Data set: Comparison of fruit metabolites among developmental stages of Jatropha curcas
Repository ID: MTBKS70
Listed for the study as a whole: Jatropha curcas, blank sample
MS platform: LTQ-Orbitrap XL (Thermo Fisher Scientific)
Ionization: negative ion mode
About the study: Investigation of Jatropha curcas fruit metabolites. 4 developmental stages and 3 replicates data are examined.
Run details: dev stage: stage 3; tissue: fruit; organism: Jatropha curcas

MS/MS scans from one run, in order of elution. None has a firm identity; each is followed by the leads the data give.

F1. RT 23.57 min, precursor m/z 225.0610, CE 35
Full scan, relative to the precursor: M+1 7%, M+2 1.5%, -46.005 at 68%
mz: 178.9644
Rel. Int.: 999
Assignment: Best ion formula, uncertain: C7H13O8-. A better scan would help confirm this. Much of the strong signal is not assigned to this ion.

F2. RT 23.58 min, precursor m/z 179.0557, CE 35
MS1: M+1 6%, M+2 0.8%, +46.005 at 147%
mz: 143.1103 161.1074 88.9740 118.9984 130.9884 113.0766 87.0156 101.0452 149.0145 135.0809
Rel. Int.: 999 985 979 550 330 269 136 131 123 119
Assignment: Best ion formula, uncertain: C6H11O6-. Another ion of the same compound would help confirm this. Much of the strong signal is not assigned to this ion.

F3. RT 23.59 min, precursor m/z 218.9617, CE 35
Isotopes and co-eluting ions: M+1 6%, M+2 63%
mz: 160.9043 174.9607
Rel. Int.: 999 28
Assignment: Ion formula C8H5Cl2O3-; adduct and structure open. A better scan would help confirm this. Much of the strong signal is not assigned to this ion.

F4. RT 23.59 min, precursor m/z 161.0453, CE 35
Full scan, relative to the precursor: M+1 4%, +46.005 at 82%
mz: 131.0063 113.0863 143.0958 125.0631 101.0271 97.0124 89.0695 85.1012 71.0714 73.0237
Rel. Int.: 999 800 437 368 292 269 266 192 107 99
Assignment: Best ion formula, uncertain: C6H9O5-. A better scan would help confirm this. Much of the strong signal is not assigned to this ion.

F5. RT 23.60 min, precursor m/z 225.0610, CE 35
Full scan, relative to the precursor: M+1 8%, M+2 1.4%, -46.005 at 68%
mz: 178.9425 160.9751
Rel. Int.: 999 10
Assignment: Best ion formula, uncertain: C7H13O8-. A better scan would help confirm this. Much of the strong signal is not assigned to this ion.

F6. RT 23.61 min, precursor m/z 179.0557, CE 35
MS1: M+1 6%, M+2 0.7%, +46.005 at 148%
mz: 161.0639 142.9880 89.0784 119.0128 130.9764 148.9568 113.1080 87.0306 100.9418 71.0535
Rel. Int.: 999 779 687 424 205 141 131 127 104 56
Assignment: Best ion formula, uncertain: C6H11O6-. Another ion of the same compound would help confirm this. Much of the strong signal is not assigned to this ion.

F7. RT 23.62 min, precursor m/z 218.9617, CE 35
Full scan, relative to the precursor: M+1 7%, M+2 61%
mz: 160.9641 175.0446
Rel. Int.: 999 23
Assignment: Best ion formula, uncertain: C8H5Cl2O3-. Much of the strong signal is not assigned to this ion.

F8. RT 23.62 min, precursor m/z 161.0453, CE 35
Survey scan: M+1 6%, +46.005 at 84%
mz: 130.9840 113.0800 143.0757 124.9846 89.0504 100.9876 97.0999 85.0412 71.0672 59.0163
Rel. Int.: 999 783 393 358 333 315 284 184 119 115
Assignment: Best ion formula, uncertain: C6H9O5-. Much of the strong signal is not assigned to this ion.

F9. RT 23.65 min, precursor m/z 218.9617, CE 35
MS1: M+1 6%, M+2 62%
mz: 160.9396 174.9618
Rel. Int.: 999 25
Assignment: Best ion formula, uncertain: C8H5Cl2O3-. Much of the strong signal is not assigned to this ion.

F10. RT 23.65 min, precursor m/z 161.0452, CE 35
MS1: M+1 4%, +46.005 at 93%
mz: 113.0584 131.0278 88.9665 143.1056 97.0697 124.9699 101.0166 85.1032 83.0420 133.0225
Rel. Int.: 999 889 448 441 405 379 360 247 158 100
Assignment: Best ion formula, uncertain: C6H9O5-. A better scan would help confirm this. Much of the strong signal is not assigned to this ion.

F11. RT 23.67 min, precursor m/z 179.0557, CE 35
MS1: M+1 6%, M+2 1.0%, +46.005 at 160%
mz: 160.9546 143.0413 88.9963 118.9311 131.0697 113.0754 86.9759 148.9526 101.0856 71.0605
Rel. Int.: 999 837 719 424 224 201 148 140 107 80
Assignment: Best ion formula, uncertain: C6H11O6-. Another ion of the same compound would help confirm this. Much of the strong signal is not assigned to this ion.

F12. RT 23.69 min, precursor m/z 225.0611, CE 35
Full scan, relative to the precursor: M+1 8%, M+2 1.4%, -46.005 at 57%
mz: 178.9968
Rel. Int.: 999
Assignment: Best ion formula, uncertain: C7H13O8-. A better scan would help confirm this. Much of the strong signal is not assigned to this ion.

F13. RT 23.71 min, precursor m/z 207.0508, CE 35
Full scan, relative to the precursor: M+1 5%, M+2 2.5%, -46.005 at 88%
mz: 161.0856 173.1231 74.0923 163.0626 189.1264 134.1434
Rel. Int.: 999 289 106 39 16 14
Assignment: Best ion formula, uncertain: C7H11O7-. A better scan would help confirm this. Much of the strong signal is not assigned to this ion.

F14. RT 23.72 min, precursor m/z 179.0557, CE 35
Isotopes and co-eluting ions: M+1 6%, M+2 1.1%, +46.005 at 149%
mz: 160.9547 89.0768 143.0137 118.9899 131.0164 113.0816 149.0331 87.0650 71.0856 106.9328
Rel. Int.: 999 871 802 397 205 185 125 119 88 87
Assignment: Best ion formula, uncertain: C6H11O6-. Another ion of the same compound would help confirm this. Much of the strong signal is not assigned to this ion.

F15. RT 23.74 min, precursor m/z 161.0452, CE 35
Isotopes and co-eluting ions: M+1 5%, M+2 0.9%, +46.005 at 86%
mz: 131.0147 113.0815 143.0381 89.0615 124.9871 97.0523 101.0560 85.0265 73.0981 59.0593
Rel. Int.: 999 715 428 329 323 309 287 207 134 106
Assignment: Best ion formula, uncertain: C6H9O5-. A better scan would help confirm this. Much of the strong signal is not assigned to this ion.

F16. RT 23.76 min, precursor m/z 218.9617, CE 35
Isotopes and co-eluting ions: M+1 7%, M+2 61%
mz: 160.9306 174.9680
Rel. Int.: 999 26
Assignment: Ion C8H5Cl2O3-, likely [M-H]- of C8H6Cl2O3; structure open. Much of the strong signal is not assigned to this ion.

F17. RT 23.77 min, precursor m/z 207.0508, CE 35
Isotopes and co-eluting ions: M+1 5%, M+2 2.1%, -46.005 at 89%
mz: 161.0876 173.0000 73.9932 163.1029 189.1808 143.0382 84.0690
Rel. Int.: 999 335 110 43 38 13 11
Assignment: Best ion formula, uncertain: C7H11O7-. A better scan would help confirm this. Much of the strong signal is not assigned to this ion.

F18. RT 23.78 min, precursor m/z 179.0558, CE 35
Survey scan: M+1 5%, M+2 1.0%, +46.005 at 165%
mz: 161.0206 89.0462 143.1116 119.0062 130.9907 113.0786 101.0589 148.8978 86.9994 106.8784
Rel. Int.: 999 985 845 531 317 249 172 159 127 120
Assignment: Best ion formula, uncertain: C6H11O6-. Another ion of the same compound would help confirm this. Much of the strong signal is not assigned to this ion.

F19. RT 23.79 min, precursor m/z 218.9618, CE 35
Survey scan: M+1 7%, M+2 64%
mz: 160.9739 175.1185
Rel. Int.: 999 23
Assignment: Best ion formula, uncertain: C8H5Cl2O3-. A better scan would help confirm this. Much of the strong signal is not assigned to this ion.

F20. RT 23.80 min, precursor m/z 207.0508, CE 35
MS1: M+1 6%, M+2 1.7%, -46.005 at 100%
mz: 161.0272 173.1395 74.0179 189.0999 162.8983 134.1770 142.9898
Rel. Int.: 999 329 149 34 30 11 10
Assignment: Best ion formula, uncertain: C7H11O7-. A better scan would help confirm this. Much of the strong signal is not assigned to this ion.

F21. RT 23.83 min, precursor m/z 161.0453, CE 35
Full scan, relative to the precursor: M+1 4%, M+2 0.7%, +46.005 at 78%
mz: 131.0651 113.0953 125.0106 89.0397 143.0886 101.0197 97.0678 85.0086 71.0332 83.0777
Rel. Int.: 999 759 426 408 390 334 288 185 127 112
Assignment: Best ion formula, uncertain: C6H9O5-. Another ion of the same compound would help confirm this. Much of the strong signal is not assigned to this ion.

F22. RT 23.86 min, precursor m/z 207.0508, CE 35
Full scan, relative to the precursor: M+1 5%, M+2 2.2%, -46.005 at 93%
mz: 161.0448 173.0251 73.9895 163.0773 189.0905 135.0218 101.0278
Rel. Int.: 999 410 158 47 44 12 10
ann: [C6H9O5- loss of CH2O2] - - - - - -
Assignment: Best ion formula, uncertain: C7H11O7-.

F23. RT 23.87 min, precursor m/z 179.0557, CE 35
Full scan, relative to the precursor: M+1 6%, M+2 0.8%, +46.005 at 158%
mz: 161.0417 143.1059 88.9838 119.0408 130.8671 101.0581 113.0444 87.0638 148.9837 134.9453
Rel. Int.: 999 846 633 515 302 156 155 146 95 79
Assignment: Best ion formula, uncertain: C6H11O6-. Another ion of the same compound would help confirm this. Much of the strong signal is not assigned to this ion.

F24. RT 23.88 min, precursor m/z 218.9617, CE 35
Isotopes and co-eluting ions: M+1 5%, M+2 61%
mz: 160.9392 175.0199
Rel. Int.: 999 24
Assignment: Best ion formula, uncertain: C8H5Cl2O3-. Much of the strong signal is not assigned to this ion.

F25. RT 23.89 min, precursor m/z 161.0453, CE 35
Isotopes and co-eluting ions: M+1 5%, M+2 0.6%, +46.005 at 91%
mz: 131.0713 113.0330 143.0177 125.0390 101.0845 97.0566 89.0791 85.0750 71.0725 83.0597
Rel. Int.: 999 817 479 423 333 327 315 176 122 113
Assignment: Best ion formula, uncertain: C6H9O5-. Another ion of the same compound would help confirm this. Much of the strong signal is not assigned to this ion.

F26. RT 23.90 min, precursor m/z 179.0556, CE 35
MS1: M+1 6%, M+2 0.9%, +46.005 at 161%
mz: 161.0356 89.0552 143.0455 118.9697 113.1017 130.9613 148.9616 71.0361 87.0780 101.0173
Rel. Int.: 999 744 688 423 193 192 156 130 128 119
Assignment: Best ion formula, uncertain: C6H11O6-. Another ion of the same compound would help confirm this. Much of the strong signal is not assigned to this ion.

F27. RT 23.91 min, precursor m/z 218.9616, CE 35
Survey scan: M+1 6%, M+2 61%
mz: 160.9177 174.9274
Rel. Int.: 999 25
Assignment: Best ion formula, uncertain: C8H5Cl2O3-. A better scan would help confirm this. Much of the strong signal is not assigned to this ion.

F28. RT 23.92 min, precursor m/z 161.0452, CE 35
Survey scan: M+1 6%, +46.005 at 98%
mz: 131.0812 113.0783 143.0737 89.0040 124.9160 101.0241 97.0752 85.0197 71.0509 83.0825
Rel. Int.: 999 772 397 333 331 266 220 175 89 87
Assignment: Best ion formula, uncertain: C6H9O5-. Another ion of the same compound would help confirm this. Much of the strong signal is not assigned to this ion.

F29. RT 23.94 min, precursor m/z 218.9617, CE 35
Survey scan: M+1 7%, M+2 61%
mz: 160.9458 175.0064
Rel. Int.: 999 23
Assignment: Best ion formula, uncertain: C8H5Cl2O3-. A better scan would help confirm this. Much of the strong signal is not assigned to this ion.

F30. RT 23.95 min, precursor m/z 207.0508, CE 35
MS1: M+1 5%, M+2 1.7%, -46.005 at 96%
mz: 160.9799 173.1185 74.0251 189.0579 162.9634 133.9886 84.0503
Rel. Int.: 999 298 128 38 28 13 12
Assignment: Best ion formula, uncertain: C7H11O7-. A better scan would help confirm this. Much of the strong signal is not assigned to this ion.

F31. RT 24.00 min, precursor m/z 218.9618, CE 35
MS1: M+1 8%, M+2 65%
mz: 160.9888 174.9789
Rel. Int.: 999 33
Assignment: Best ion formula, uncertain: C8H5Cl2O3-. Much of the strong signal is not assigned to this ion.

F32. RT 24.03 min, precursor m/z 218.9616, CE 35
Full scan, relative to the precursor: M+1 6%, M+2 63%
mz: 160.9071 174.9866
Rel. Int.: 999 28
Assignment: Best ion formula, uncertain: C8H5Cl2O3-. A better scan would help confirm this. Much of the strong signal is not assigned to this ion.

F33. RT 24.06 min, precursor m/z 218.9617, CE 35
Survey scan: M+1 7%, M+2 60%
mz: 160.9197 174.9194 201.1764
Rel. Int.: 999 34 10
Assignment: Best ion formula, uncertain: C8H5Cl2O3-. A better scan would help confirm this. Much of the strong signal is not assigned to this ion.

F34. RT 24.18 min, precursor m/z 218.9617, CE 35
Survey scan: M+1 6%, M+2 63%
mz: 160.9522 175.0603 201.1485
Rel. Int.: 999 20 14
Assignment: Ion formula C8H5Cl2O3-; adduct and structure open. A better scan would help confirm this. Much of the strong signal is not assigned to this ion.
